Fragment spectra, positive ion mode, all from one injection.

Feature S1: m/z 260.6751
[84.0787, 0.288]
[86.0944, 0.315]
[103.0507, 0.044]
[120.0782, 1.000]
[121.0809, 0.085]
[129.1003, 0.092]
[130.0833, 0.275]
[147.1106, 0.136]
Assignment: Unassigned. tR 3.1 min.

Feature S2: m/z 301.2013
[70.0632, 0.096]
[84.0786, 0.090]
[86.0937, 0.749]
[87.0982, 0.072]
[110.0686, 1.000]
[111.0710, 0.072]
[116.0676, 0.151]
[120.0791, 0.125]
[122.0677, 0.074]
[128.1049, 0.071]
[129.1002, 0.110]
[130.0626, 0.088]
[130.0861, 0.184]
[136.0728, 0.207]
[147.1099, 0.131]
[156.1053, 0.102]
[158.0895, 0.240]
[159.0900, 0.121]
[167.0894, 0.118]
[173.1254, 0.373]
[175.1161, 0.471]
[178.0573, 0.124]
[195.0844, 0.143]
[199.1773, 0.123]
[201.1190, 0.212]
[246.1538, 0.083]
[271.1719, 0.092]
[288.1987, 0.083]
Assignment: Low-mass fragments fit 84.0786 C5H10N+, 70.0632 C4H8N+. tR 3.1 min.

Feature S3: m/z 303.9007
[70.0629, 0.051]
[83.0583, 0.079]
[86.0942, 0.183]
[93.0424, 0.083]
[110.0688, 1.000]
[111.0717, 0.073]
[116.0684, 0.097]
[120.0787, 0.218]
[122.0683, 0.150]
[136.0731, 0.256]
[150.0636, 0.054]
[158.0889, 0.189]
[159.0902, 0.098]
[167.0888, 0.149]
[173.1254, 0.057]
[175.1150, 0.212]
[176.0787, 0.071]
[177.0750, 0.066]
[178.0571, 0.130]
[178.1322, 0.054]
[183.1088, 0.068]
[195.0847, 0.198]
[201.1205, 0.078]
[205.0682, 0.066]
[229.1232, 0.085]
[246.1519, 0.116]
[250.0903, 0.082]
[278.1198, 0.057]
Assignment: Low-mass fragments fit 86.0942 C5H12N+, 70.0629 C4H8N+. tR 3.1 min.

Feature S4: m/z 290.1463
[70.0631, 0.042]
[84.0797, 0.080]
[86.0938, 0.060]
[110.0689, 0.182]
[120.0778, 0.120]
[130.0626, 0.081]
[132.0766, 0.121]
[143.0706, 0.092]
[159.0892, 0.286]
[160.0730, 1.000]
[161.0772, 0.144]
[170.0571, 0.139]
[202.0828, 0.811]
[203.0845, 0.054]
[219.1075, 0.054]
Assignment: Peaks explained: 202.0828 C12H12NO2+, 160.0730 C10H10NO+, 159.0892 C10H11N2+, 110.0689 C5H8N3+. Likely COC(=O)C(Cc1c[nH]c2ccccc12)NC(=O)C(C)N or a close isomer (C15H19N3O3, [M+H]+). Likely class: Carboxylic acids and derivatives. tR 3.1 min.
Possible structures for C15H19N3O3 [M+H]+ (probability): COC(=O)C(Cc1c[nH]c2ccccc12)NC(=O)C(C)N 0.75; other 0.25

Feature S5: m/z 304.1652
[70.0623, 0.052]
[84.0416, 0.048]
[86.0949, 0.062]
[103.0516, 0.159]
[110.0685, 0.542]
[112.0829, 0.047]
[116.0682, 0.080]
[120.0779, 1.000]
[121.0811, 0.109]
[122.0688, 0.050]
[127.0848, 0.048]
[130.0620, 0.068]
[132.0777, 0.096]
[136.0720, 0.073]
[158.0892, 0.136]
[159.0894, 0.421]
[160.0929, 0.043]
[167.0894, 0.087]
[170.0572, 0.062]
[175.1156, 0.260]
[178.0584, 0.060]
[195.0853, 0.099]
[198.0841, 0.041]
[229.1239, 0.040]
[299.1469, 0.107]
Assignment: Low-mass fragments fit 116.0682 C5H10NO2+, 86.0949 C5H12N+. tR 3.1 min.

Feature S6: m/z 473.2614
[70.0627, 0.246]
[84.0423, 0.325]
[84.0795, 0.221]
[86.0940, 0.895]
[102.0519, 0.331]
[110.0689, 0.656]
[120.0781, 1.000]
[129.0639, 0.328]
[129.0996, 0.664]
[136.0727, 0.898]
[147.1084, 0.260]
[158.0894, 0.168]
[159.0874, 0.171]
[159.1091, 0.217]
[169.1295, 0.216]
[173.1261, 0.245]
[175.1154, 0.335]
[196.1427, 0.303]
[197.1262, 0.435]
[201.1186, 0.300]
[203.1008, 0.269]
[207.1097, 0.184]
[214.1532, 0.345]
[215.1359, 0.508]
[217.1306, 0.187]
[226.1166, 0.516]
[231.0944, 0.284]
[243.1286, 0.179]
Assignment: Low-mass fragments fit 86.0940 C5H12N+, 84.0795 C5H10N+. tR 3.1 min.

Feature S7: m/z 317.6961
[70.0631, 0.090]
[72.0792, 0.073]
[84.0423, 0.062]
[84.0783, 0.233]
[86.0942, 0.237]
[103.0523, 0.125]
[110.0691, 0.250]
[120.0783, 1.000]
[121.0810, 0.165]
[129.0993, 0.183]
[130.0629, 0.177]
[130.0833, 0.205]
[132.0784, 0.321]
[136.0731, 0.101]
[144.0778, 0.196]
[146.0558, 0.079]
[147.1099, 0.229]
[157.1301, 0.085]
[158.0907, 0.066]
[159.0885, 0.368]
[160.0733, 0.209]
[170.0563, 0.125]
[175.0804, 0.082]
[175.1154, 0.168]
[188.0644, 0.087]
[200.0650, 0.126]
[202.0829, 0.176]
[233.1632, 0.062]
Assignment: Low-mass fragments fit 86.0942 C5H12N+, 84.0783 C5H10N+, 72.0792 C4H10N+, 70.0631 C4H8N+. tR 3.1 min.

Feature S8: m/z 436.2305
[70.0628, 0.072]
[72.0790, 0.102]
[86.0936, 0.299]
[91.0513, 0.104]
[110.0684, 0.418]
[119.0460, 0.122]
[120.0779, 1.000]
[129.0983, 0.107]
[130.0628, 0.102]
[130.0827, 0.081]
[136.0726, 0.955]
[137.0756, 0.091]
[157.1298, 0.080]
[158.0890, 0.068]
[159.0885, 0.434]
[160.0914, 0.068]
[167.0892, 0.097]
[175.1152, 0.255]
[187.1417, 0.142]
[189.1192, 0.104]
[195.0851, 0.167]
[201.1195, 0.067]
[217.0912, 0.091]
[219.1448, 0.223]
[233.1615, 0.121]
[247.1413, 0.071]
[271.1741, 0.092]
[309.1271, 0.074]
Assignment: Low-mass fragments fit 72.0790 C4H10N+, 70.0628 C4H8N+. tR 3.1 min.

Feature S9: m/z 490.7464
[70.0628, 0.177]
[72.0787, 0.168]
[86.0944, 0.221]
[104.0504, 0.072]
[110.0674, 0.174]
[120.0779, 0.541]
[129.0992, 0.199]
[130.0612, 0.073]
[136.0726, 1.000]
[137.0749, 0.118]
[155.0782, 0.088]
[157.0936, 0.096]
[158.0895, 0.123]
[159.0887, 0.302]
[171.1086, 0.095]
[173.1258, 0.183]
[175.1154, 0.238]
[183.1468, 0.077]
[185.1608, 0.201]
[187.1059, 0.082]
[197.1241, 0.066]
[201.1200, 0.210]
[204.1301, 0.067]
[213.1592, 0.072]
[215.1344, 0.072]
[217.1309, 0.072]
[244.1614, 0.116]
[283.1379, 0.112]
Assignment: Low-mass fragments fit 86.0944 C5H12N+, 72.0787 C4H10N+, 70.0628 C4H8N+. tR 3.1 min.

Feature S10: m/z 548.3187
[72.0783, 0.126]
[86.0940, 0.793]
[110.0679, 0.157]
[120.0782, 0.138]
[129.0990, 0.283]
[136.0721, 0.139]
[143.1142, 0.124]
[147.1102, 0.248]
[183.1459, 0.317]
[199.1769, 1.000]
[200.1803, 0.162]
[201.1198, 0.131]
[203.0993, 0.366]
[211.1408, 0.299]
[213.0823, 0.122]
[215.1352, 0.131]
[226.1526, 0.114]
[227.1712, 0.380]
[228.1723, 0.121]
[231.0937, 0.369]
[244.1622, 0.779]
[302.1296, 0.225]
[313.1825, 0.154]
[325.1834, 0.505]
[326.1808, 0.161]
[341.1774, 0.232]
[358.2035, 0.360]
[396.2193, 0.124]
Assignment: Low-mass fragments fit 147.1102 C6H15N2O2+, 86.0940 C5H12N+. tR 3.1 min.

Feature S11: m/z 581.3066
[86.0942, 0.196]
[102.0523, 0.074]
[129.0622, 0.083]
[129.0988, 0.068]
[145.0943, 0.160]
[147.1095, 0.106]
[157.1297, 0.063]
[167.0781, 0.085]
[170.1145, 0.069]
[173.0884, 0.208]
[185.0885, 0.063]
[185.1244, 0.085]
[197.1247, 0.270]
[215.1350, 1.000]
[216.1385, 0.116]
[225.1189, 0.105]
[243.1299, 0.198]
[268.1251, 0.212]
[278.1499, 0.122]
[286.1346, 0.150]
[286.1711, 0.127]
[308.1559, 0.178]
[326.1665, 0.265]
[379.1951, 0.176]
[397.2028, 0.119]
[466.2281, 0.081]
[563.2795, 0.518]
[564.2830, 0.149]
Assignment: Low-mass fragments fit 145.0943 C6H13N2O2+, 102.0523 C4H8NO2+, 86.0942 C5H12N+. tR 3.1 min.

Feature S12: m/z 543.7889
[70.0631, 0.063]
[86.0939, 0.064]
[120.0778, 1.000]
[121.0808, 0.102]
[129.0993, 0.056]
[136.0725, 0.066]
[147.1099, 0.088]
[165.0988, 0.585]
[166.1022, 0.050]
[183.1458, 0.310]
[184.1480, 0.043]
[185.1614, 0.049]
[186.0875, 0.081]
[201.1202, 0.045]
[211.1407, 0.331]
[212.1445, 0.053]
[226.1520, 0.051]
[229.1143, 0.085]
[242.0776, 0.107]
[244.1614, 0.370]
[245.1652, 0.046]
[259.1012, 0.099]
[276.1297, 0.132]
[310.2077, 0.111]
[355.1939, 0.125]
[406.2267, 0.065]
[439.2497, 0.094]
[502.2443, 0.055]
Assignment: Low-mass fragments fit 147.1099 C6H15N2O2+, 70.0631 C4H8N+. tR 3.2 min.

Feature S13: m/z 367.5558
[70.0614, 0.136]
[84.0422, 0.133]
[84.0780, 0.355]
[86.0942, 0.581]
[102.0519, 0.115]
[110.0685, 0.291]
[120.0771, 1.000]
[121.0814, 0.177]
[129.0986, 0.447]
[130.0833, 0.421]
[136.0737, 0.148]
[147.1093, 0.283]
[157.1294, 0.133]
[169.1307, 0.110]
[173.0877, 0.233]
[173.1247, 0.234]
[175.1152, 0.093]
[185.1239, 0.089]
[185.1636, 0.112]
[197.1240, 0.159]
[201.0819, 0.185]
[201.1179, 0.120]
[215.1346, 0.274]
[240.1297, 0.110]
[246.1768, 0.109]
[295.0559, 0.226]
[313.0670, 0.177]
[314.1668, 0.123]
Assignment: Low-mass fragments fit 86.0942 C5H12N+. tR 3.2 min.

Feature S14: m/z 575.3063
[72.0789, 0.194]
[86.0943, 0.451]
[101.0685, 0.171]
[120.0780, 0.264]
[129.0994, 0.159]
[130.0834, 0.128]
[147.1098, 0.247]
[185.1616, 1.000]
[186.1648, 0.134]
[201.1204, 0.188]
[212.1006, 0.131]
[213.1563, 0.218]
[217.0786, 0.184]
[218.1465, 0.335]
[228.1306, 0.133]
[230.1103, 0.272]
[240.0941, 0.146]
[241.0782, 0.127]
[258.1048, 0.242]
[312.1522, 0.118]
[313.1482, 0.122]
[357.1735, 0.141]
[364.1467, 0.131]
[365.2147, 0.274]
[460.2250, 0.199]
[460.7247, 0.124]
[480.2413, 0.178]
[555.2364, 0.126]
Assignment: Low-mass fragments fit 101.0685 C4H9N2O+, 86.0943 C5H12N+, 72.0789 C4H10N+. tR 3.2 min.

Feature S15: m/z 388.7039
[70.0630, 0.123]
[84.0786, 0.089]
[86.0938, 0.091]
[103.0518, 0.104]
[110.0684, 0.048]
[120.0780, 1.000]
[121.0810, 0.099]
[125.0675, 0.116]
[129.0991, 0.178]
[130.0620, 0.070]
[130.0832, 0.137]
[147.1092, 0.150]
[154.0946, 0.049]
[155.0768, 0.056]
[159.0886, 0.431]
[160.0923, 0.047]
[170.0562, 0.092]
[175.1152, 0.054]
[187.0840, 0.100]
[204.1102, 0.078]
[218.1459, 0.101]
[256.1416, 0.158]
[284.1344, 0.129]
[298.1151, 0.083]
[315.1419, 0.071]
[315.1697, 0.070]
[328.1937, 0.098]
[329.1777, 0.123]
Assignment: Low-mass fragments fit 84.0786 C5H10N+, 70.0630 C4H8N+. tR 3.2 min.

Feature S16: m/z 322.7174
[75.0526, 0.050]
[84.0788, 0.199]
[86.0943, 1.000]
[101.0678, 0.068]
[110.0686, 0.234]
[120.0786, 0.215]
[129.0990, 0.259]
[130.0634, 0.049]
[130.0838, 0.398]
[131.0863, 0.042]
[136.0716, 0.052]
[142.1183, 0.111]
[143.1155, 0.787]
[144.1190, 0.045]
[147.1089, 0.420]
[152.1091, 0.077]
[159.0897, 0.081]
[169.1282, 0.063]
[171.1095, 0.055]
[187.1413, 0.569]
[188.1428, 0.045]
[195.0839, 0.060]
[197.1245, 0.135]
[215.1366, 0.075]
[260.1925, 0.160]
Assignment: Low-mass fragments fit 86.0943 C5H12N+, 84.0788 C5H10N+. tR 3.2 min.

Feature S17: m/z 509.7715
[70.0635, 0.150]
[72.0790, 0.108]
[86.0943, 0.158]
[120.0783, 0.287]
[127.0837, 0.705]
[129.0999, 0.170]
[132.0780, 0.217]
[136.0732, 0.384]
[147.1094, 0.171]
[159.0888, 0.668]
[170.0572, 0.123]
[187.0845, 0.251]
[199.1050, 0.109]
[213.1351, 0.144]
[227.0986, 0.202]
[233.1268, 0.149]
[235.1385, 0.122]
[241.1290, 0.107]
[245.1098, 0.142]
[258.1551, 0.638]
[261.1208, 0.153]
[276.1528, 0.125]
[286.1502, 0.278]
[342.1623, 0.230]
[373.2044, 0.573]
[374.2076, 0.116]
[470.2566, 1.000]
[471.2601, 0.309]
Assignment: Low-mass fragments fit 86.0943 C5H12N+, 72.0790 C4H10N+, 70.0635 C4H8N+. tR 3.2 min.

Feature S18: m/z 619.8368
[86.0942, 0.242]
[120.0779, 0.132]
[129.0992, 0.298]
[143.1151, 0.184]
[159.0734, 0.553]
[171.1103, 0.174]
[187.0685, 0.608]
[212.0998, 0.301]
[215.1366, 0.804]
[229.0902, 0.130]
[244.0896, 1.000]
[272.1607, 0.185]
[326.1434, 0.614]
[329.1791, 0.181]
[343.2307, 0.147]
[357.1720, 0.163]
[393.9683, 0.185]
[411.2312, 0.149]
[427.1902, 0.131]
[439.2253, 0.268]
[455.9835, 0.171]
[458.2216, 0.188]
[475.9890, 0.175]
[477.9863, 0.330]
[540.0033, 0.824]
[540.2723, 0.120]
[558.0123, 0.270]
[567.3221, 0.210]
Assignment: Low-mass fragments fit 86.0942 C5H12N+. tR 3.2 min.

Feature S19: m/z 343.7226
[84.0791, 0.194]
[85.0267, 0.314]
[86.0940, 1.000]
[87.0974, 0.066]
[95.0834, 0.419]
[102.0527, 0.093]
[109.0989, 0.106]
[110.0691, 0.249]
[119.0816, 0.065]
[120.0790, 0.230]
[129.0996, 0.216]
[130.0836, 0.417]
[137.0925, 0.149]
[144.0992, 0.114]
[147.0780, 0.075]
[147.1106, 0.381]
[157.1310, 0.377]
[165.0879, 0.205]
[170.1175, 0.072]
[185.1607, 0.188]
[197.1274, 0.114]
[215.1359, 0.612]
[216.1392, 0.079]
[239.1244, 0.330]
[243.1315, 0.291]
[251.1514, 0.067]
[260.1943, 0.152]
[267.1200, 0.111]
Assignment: Low-mass fragments fit 102.0527 C4H8NO2+, 86.0940 C5H12N+, 84.0791 C5H10N+. tR 3.2 min.

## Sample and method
Species: Mus musculus
Instrument: maXis
Study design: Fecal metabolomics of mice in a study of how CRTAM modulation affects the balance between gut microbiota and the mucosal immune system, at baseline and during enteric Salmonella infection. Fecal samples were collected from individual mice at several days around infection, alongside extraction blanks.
Sample: health: unhealthy (Salmonella infected); material: feces; sex: female; method: C18 reverse phase, positive ESI, Bruker maXis Impact; time: day 15; treatment: Salmonella infection; extract: 50% methanol
Title: SEED - Mouse Fecal Samples
